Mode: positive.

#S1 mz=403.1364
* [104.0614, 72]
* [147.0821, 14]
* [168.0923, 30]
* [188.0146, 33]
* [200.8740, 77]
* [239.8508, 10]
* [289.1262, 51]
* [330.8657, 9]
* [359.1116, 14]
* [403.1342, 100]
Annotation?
Ion formula probably C19H24NaO8+. This scan alone may not settle the call. tR 196 s.

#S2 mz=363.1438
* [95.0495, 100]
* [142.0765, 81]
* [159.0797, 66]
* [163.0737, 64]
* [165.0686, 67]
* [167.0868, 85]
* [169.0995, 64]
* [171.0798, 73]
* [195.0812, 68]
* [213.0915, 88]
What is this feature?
Likely formula C19H22O7 ([M+H]+, ion C19H23O7+). Confidence 0.83. tR 197 s.
Chance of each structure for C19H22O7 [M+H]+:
- Repin, C=C1CC(OC(=O)C2(C)CO2)C2C(=C)C(=O)OC2C2C1CC(O)C21CO1 (0.19)
- Deacetylorientalide, C=C(C)C(=O)OC1C(O)C(C=O)=CCCC(CO)=CC2OC(=O)C(=C)C21 (0.11)
- C=C1CCC(OC(C)=O)C(C)=CC2OC(=O)C(=C)C2C(OC(C)=O)C1=O (0.03)
- not listed (0.67)
Assigned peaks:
- 95.0495 C6H7O+
- 142.0765 C11H10+•
- 159.0797 C11H11O+
- 171.0798 C12H11O+
- 213.0915 C14H13O2+

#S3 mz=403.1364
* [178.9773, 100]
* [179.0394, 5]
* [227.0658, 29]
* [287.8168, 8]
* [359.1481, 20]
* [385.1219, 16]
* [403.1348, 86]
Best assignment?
Ion formula probably C19H24NaO8+. This scan alone may not settle the call. tR 198 s.

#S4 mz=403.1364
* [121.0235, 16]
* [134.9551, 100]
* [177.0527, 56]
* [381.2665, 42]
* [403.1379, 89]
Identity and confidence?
Ion formula probably C19H24NaO8+. Some main peaks are unassigned, so the spectrum may be mixed. tR 200 s.

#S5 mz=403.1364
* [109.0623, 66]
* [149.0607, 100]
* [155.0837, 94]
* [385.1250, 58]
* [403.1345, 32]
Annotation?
Likely formula C19H24O8 ([M+Na]+, ion C19H24NaO8+). Confidence 0.73. tR 202 s.
Assigned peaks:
- 109.0623 C5H10NaO+
- 385.1250 C19H22NaO7+ (loss of H2O)
- 403.1345 C19H24NaO8+ precursor

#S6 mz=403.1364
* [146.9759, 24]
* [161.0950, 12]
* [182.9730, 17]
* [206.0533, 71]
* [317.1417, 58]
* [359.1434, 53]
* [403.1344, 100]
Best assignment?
Ion formula C19H24NaO8+; adduct and structure open. This scan alone may not settle the call. tR 203 s.

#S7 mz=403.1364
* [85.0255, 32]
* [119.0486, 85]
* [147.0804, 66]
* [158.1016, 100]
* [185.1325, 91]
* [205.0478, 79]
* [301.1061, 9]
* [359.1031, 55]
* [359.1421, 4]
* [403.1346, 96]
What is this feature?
Ion formula probably C19H24NaO8+. Confidence 0.74. tR 205 s.
Assigned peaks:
- 85.0255 C2H6NaO2+
- 119.0486 C8H7O+
- 147.0804 C10H11O+
- 185.1325 C14H17+
- 205.0478 C9H10NaO4+
- 301.1061 C17H17O5+
- 403.1346 C19H24NaO8+ precursor

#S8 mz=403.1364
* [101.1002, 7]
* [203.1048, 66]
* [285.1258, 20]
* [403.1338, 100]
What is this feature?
Likely formula C19H24O8 ([M+Na]+, ion C19H24NaO8+). Another ion of the same compound would help confirm this. Confidence 0.89. tR 206 s.
Assigned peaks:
- 203.1048 C11H16NaO2+
- 403.1338 C19H24NaO8+ precursor

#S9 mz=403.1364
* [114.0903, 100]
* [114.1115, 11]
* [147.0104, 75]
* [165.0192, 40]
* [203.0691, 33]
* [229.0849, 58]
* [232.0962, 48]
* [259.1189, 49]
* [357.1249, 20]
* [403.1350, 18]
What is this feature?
Ion formula C19H24NaO8+; adduct and structure open. This scan alone may not settle the call. tR 207 s.

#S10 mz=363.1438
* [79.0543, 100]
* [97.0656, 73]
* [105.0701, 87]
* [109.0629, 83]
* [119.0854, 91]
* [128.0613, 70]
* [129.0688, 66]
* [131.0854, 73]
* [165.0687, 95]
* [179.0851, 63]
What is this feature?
Likely formula C19H22O7 ([M+H]+, ion C19H23O7+). Confidence 0.79. tR 208 s.
Chance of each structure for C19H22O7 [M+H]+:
- Deacetylorientalide, C=C(C)C(=O)OC1C(O)C(C=O)=CCCC(CO)=CC2OC(=O)C(=C)C21 (0.10)
- not listed (0.90)
Assigned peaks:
- 79.0543 C6H7+
- 97.0656 C6H9O+
- 105.0701 C8H9+
- 119.0854 C9H11+
- 128.0613 C10H8+•
- 129.0688 C10H9+
- 131.0854 C10H11+
- 165.0687 C13H9+
- 179.0851 C14H11+

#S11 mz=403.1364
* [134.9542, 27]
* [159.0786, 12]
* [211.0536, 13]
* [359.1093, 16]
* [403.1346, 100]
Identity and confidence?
Ion formula probably C19H24NaO8+. Confidence 0.89. tR 210 s.
Assigned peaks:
- 159.0786 C9H12NaO+
- 359.1093 C17H20NaO7+ (loss of C2H4O)
- 403.1346 C19H24NaO8+ precursor

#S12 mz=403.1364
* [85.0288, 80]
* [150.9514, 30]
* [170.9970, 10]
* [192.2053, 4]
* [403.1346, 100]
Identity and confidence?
Ion formula probably C19H24NaO8+. Confidence 0.71. tR 211 s.
Assigned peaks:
- 85.0288 C4H5O2+
- 403.1346 C19H24NaO8+ precursor

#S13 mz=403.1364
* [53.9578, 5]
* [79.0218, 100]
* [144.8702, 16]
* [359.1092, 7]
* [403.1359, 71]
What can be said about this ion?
Ion formula probably C19H24NaO8+. This scan alone may not settle the call. Some main peaks are unassigned, so the spectrum may be mixed. tR 212 s.

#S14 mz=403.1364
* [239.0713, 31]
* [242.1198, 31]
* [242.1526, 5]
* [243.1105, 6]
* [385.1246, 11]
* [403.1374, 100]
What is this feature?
Ion formula probably C19H24NaO8+. This scan alone may not settle the call. tR 214 s.

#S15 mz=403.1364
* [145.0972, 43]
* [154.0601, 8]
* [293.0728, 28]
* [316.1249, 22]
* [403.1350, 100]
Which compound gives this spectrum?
Ion formula probably C19H24NaO8+. This scan alone may not settle the call. tR 217 s.

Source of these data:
Source: Austrobuxus carunculatus
Preparation in this study: Fruit extracted with ethyl acetate; Agilent 6540 Q-TOF LC-MS/MS, DDA, positive ionisation.
Method: Agilent 6540 Q-TOF, DDA, positive mode
Extract: ethyl acetate
Material: fruit
Dataset: Austrobuxus carunculatus submission
MassIVE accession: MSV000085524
